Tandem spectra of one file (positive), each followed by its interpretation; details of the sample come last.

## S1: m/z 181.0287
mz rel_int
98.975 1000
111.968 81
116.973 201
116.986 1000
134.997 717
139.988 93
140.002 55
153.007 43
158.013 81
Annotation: Reads as inorganic or metal-containing ion. RT 37 s.

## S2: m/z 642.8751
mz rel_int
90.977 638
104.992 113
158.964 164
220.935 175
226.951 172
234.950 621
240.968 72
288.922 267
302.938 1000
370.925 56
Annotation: Reads as inorganic or metal-containing ion. RT 64 s.

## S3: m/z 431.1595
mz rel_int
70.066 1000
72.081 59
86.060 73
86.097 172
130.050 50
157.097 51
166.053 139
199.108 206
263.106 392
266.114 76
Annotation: Candidate ion formulas, none certain: C17H27N4O7S+ 0.37. By mass alone: 157.097 C7H13N2O2+, 86.097 C5H12N+, 86.060 C4H8NO+, 72.081 C4H10N+, 70.066 C4H8N+. Commonly read as 86.097 (leucine or isoleucine immonium), 70.066 (proline immonium), though other structures fit. RT 113 s.

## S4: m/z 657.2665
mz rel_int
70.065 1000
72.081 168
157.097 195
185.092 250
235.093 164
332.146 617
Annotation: By mass alone: 157.097 C7H13N2O2+, 72.081 C4H10N+, 70.065 C4H8N+. Commonly read as 70.065 (proline immonium), though other structures fit. RT 261 s.

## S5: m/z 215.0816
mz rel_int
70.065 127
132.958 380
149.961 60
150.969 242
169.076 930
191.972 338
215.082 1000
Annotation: C12H11N2O2+; most likely C12H10N2O2 as [M+H]+. No structure assigned. RT 271 s.

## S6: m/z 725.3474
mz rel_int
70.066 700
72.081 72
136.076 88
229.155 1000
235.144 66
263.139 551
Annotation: By mass alone: 136.076 C8H10NO+, 72.081 C4H10N+, 70.066 C4H8N+. Commonly read as 70.066 (proline immonium), though other structures fit. RT 304 s.

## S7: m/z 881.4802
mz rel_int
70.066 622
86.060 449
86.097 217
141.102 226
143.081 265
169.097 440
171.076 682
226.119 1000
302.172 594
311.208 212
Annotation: By mass alone: 171.076 C7H11N2O3+, 169.097 C8H13N2O2+, 143.081 C6H11N2O2+, 141.102 C7H13N2O+, 86.097 C5H12N+, 86.060 C4H8NO+, 70.066 C4H8N+. Commonly read as 86.097 (leucine or isoleucine immonium), 70.066 (proline immonium), though other structures fit. RT 328 s.

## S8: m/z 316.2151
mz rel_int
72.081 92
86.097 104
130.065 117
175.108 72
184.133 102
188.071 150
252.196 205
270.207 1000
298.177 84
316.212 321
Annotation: By mass alone: 86.097 C5H12N+, 72.081 C4H10N+. RT 365 s.

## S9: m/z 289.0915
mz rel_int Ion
81.070 43 C6H9+
89.060 1000 C4H9O2+
121.065 101 C8H9O+
145.050 620 C6H9O4+
217.071 102 C9H13O6+ loss of C3H4O2
217.123 119
235.133 111
253.144 50
Annotation: Best ion formula, uncertain: C12H17O8+. RT 406 s.

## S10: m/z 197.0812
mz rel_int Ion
57.070 236 C4H9+
85.065 201 C5H9O+
91.054 1000 C7H7+
111.984 98
119.049 95 C8H7O+ loss of C2H6O3
132.958 88
137.060 101 C8H9O2+ loss of C2H4O2
147.044 166 C9H7O2+ loss of CH6O2
151.076 173 C9H11O2+ loss of CH2O2
155.974 223
Annotation: C10H13O4+; most likely C10H12O4 as [M+H]+. No structure assigned. RT 432 s.

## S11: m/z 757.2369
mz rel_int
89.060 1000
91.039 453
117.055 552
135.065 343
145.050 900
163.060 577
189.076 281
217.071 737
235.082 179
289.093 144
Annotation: By mass alone: 145.050 C6H9O4+, 117.055 C5H9O3+, 91.039 C3H7O3+, 89.060 C4H9O2+. Commonly read as 89.060 (polyethylene glycol unit), though other structures fit. RT 484 s.

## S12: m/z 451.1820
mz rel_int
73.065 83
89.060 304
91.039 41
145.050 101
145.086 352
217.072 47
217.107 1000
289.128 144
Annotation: Candidate ion formulas, none certain: C19H31O12+ 0.86; C20H27N4O8+ 0.10. Assuming C19H31O12+: peaks explained: 289.128 C13H21O7+, 217.107 C10H17O5+, 145.086 C7H13O3+, 145.050 C6H9O4+, 91.039 C3H7O3+, 89.060 C4H9O2+, 73.065 C4H9O+. Mass differences fit C6H10O5 to 289.128. RT 540 s.

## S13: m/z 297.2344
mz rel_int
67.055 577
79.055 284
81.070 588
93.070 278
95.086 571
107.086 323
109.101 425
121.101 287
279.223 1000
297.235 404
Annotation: By mass alone: 121.101 C9H13+, 109.101 C8H13+, 107.086 C8H11+, 95.086 C7H11+, 93.070 C7H9+, 81.070 C6H9+, 79.055 C6H7+, 67.055 C5H7+. RT 556 s.

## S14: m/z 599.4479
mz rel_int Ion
293.196 110 C14H29O6+
311.219 1000 C16H32NaO4+
329.217 218
Annotation: C32H64NaO8+; most likely C16H32O4 as [2M+Na]+. No structure assigned. This ion alone may not settle the call. RT 572 s.

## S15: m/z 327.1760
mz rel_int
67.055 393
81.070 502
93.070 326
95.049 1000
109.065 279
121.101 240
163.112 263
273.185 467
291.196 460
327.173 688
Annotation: By mass alone: 163.112 C11H15O+, 121.101 C9H13+, 109.065 C7H9O+, 95.049 C6H7O+, 93.070 C7H9+, 81.070 C6H9+, 67.055 C5H7+. RT 573 s.

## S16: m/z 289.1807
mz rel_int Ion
81.070 631 C6H9+
93.070 452 C7H9+
105.070 362 C8H9+
107.086 339 C8H11+
119.086 429 C9H11+
131.086 531 C10H11+
133.101 332 C10H13+
135.081 390 C9H11O+
145.101 588 C11H13+
273.185 1000
Annotation: The ion is C18H25O3+. RT 611 s.

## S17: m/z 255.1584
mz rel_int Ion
57.070 117 C4H9+
81.070 112 C6H9+
95.086 164 C7H11+
109.101 194 C8H13+
137.096 120 C9H13O+
139.075 129 C8H11O2+
149.133 104 C11H17+
151.148 93 C11H19+
195.138 1000 C12H19O2+ loss of C2H4O2
255.157 155 precursor
Annotation: C14H23O4+; most likely C14H22O4 as [M+H]+. No structure assigned. RT 617 s.

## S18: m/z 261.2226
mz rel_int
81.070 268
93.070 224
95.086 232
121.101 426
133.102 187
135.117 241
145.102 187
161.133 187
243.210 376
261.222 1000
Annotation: By mass alone: 145.102 C11H13+, 135.117 C10H15+, 133.102 C10H13+, 121.101 C9H13+, 95.086 C7H11+, 93.070 C7H9+, 81.070 C6H9+. RT 656 s.

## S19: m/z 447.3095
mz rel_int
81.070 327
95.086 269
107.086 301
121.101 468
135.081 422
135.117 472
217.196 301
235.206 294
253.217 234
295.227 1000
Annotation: Candidate ion formulas, none certain: C27H43O5+ 0.46. By mass alone: 135.117 C10H15+, 135.081 C9H11O+, 121.101 C9H13+, 107.086 C8H11+, 95.086 C7H11+, 81.070 C6H9+. RT 671 s.

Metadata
Source: Bacteroides thetaiotaomicron
Acquired on: Q Exactive
Study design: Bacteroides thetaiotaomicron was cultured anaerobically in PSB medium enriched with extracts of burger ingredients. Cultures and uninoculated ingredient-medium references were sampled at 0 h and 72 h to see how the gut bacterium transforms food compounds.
Strain: VPI-5482
Time: 0 h
Treatment: Pickles extract
Medium: PSB
Extract: C18 SPE, methanol-water (1:1)
Method: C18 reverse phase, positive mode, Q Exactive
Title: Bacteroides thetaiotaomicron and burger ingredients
